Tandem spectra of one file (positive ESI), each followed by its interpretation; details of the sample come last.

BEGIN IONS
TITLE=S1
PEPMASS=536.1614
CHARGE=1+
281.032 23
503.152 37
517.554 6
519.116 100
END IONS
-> Reads as siloxane background ion. This scan alone may not settle the call. Estimated probability 0.93. Eluted at 4635 s.

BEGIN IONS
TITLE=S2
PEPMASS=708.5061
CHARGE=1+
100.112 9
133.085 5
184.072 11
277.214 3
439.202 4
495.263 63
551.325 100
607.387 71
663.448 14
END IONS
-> Losses from the precursor: C2H7N to 663.448. By mass alone: 100.112 C6H14N+. Eluted at 4638 s.

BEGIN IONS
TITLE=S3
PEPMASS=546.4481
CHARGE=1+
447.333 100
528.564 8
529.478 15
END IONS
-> Ranked ion formulas (unconfirmed): C34H60NO4+ (41% of fragment height). Eluted at 4643 s.

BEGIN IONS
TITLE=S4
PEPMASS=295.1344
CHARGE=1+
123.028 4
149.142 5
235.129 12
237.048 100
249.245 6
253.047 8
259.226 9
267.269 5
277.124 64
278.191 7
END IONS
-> Reads as siloxane background ion. This scan alone may not settle the call. Estimated probability 0.93. Eluted at 4645 s.

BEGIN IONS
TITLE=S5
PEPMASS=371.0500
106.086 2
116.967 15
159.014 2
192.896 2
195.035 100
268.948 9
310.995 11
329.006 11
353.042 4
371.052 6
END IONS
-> Ranked ion formulas (unconfirmed): C15H16FN2O4S2+ (96% of fragment height). Eluted at 4647 s.

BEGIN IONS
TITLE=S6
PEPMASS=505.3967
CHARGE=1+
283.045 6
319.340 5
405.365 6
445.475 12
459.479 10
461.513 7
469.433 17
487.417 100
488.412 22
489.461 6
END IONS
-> Ion formula probably C30H53N2O4+. This scan alone may not settle the call. Much of the strong signal is not assigned to this ion. Eluted at 4659 s.

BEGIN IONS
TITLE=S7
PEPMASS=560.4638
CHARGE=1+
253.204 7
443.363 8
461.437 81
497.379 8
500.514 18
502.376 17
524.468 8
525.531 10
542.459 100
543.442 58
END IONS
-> Ion formula probably C35H62NO4+. This scan alone may not settle the call. Eluted at 4662 s.

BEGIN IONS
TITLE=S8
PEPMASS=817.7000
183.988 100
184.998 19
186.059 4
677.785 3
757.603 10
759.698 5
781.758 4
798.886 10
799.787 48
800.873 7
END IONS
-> Ion formula probably C47H96N2O6P+. What was isolated is the M+2 isotope of that ion. Eluted at 4667 s.

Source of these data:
Organism: Mus musculus
Acquired on: LTQ Orbitrap Velos
Preparation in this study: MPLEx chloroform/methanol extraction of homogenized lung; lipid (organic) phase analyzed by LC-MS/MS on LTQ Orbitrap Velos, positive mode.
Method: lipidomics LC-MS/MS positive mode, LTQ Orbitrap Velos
Material: lung
Time: 1 days
Project: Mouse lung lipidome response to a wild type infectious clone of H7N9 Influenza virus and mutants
